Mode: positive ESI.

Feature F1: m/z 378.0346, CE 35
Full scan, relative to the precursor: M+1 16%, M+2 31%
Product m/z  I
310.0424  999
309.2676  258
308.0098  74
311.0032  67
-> Reads as inorganic or metal-containing ion. A better scan would help confirm this. Estimated probability 0.78. RT = 2071 s

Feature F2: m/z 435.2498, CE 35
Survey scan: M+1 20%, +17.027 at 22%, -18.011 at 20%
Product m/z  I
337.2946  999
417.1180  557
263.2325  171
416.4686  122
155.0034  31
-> Tentative composition C21H40O7P+. A better scan would help confirm this. Much of the strong signal is not assigned to this ion. RT = 2073 s

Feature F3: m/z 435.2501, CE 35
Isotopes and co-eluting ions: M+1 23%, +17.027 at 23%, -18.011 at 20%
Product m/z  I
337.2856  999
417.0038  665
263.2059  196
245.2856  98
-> Tentative composition C21H40O7P+. A better scan would help confirm this. Much of the strong signal is not assigned to this ion. RT = 2071 s

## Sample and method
Listed for the study as a whole: Jatropha curcas, blank sample
Mass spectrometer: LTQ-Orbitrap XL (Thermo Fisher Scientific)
This injection: organism: Jatropha curcas; isolate: KDRI2022_SE15_JC0002; dev stage: stage 2; tissue: fruit
Project: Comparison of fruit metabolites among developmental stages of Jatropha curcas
